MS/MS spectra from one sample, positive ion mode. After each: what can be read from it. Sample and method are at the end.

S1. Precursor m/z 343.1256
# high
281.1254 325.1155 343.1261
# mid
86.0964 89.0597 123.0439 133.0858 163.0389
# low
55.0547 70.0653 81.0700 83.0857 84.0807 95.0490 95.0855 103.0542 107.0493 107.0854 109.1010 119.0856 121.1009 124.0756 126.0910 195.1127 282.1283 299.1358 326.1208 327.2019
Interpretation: Tentative composition C16H20N2NaO5+. This ion alone may not settle the call. It comes off at 3.3 min.

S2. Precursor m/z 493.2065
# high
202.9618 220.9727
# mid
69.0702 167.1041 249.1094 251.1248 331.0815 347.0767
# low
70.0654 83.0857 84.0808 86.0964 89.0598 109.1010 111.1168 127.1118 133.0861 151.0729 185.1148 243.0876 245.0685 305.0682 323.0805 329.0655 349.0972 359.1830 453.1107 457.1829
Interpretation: Tentative composition C20H38NaO10S+. It comes off at 3.2 min.

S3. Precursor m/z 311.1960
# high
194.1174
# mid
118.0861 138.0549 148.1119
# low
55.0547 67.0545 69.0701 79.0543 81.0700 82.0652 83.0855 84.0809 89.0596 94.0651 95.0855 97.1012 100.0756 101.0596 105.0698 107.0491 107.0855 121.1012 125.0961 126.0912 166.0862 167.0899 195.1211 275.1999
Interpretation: Fragment formulas: 194.1174 C11H16NO2+, 148.1119 C10H14N+, 138.0549 C7H8NO2+, 118.0861 C5H12NO2+. Ion C16H27N2O4+, likely [M+H]+ of C16H26N2O4; structure open. It comes off at 3.3 min.

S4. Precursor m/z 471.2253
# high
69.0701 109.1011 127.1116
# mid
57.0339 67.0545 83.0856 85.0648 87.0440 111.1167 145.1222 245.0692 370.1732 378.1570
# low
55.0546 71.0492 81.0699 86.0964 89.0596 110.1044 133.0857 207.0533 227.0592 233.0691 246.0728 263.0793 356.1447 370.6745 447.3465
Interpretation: Tentative composition C21H35N4O6S+. This scan alone may not settle the call. It comes off at 3.2 min.
Structure candidates for C21H34N4O6S [M+H]+, most likely first: CC(=O)NC(CS)C(=O)NC(CC(C)C)C(=O)N1CCCC1C(=O)N1CCCC1C(=O)O (in silico), p=0.13 | not listed, p=0.87

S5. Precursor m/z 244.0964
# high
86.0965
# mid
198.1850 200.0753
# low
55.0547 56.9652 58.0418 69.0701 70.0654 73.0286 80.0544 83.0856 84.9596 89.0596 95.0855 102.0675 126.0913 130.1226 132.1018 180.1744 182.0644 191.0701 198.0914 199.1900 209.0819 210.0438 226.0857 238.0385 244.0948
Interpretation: Tentative composition C14H14NO3+. It comes off at 3.1 min.

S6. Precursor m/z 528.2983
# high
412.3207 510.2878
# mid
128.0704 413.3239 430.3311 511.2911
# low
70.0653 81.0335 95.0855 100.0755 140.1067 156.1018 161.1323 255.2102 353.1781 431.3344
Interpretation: Peaks explained: 510.2878 C27H44NO6S+, 430.3311 C27H44NO3+, 255.2102 C19H27+, 128.0704 C6H10NO2+. Ion C27H46NO7S+, likely [M+H]+ of C27H45NO7S; structure open. It comes off at 3.4 min.

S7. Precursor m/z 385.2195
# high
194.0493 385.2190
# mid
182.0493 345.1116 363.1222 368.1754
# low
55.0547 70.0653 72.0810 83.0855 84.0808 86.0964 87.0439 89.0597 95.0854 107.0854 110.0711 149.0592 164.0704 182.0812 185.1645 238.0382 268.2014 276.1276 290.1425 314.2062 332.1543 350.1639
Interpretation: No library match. Formula: undetermined. Low-mass fragments fit 89.0597 C4H9O2+, 86.0964 C5H12N+, 84.0808 C5H10N+, 72.0810 C4H10N+, 70.0653 C4H8N+. Possible markers: 89.0597 (polyethylene glycol unit), 86.0964 (leucine or isoleucine immonium). It comes off at 3.1 min.

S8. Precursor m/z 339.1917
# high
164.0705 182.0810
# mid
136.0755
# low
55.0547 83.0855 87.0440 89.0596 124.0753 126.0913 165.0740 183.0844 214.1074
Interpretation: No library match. Tentative formulas, best first: C17H27N2O5+ (score 0.36, explains 88%). Low-mass fragments fit 126.0913 C7H12NO+. It comes off at 3.3 min.

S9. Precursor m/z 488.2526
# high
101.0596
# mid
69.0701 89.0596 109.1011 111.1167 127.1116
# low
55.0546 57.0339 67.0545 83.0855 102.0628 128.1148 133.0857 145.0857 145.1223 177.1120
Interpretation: Tentative composition C20H42NO10S+. This ion alone may not settle the call. It comes off at 3.4 min.

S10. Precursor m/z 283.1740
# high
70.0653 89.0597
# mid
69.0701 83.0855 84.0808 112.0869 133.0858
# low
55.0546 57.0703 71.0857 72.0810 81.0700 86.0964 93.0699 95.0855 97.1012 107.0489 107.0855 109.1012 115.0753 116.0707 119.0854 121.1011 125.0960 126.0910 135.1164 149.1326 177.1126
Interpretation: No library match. Formula: undetermined. Low-mass fragments fit 133.0858 C6H13O3+, 112.0869 C5H10N3+, 89.0597 C4H9O2+, 84.0808 C5H10N+, 70.0653 C4H8N+. Possible markers: 133.0858 (polyethylene glycol unit), 89.0597 (polyethylene glycol unit), 84.0808 (lysine or pipecolate immonium). It comes off at 3.1 min.

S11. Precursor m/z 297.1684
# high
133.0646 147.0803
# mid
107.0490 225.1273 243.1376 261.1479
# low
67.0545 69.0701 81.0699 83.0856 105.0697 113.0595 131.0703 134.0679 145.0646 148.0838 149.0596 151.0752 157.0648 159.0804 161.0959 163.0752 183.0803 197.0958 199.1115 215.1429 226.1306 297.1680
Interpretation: Tentative composition C16H25O5+. The call may need more than this one scan. It comes off at 3.3 min.

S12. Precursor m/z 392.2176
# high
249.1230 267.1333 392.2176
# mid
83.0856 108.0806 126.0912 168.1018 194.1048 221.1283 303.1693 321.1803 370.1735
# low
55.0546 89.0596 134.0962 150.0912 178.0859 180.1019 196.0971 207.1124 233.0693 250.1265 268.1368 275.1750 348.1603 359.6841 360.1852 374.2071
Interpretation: Peaks explained: 321.1803 C17H25N2O4+, 267.1333 C13H19N2O4+, 249.1230 C13H17N2O3+, 221.1283 C12H17N2O2+, 168.1018 C9H14NO2+, 108.0806 C7H10N+. Tentative composition C20H30N3O5+. It comes off at 3.2 min.

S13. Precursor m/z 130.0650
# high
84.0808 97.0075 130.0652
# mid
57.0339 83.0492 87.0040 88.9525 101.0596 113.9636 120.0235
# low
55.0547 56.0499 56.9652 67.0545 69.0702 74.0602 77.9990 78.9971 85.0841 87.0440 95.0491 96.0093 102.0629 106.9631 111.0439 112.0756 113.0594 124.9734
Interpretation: Tentative composition C9H8N+. This scan alone may not settle the call. Much of the strong signal is not assigned to this ion. It comes off at 3.1 min.

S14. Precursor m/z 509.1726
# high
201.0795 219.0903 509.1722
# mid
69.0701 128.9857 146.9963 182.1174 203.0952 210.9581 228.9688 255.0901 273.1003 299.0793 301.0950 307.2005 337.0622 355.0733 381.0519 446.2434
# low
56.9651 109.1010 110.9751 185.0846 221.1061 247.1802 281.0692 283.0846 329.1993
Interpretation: Likely metal adduct ion. It comes off at 3.3 min.

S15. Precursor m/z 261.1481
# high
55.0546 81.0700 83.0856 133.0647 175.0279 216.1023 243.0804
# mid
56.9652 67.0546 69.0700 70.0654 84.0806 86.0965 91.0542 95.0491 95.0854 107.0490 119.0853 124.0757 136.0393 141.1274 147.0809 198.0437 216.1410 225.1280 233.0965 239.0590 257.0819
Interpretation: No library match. Formula: undetermined. Losses from the precursor: 2 H2O to 225.1280. Low-mass fragments fit 124.0757 C7H10NO+, 84.0806 C5H10N+, 83.0856 C6H11+, 81.0700 C6H9+, 55.0546 C4H7+. Possible markers: 84.0806 (lysine or pipecolate immonium). It comes off at 3.4 min.

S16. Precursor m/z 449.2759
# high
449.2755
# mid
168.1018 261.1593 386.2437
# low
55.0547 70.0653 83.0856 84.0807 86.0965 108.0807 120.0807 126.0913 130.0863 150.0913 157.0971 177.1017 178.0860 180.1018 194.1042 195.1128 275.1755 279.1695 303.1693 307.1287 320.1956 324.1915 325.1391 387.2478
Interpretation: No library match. Tentative formulas, best first: C23H37N4O5+ (score 0.13, explains 96%). Low-mass fragments fit 150.0913 C9H12NO+, 126.0913 C7H12NO+, 108.0807 C7H10N+, 84.0807 C5H10N+, 83.0856 C6H11+. Possible markers: 84.0807 (lysine or pipecolate immonium). It comes off at 3.1 min.

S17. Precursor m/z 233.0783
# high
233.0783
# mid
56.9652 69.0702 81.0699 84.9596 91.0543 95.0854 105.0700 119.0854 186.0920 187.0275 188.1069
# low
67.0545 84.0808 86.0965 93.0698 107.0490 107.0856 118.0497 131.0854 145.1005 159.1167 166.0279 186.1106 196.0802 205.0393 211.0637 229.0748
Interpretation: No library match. Formula: undetermined. Low-mass fragments fit 119.0854 C9H11+, 105.0700 C8H9+, 95.0854 C7H11+, 91.0543 C7H7+, 69.0702 C5H9+. Possible markers: 91.0543 (benzyl or tropylium). It comes off at 3.3 min.

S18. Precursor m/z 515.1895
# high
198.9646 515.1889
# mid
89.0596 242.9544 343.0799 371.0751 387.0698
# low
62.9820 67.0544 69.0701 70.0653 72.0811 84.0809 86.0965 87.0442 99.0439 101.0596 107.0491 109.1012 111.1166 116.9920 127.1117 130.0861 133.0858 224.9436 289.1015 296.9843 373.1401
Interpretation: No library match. Formula: undetermined. Low-mass fragments fit 133.0858 C6H13O3+, 127.1117 C8H15O+, 89.0596 C4H9O2+, 87.0442 C4H7O2+, 69.0701 C5H9+. Possible markers: 89.0596 (polyethylene glycol unit). It comes off at 3.3 min.

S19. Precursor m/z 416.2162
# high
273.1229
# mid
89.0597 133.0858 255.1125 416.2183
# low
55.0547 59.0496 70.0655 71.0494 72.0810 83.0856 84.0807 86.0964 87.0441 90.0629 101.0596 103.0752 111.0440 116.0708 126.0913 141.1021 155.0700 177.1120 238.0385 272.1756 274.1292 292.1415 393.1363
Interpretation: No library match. Tentative formulas, best first: C18H36NNaO6P+ (score 0.13, explains 92%). Low-mass fragments fit 133.0858 C6H13O3+, 126.0913 C7H12NO+, 89.0597 C4H9O2+, 86.0964 C5H12N+. Possible markers: 89.0597 (polyethylene glycol unit). It comes off at 3.1 min.

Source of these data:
Organism or sample type: Homo sapiens
MS platform: Q Exactive
Study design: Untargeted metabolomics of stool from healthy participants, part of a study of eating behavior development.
Run details: extract: ethanol-water (9:1); method: C18 RP-UHPLC, Q Exactive, positive mode; material: stool; clinical group: healthy
Study: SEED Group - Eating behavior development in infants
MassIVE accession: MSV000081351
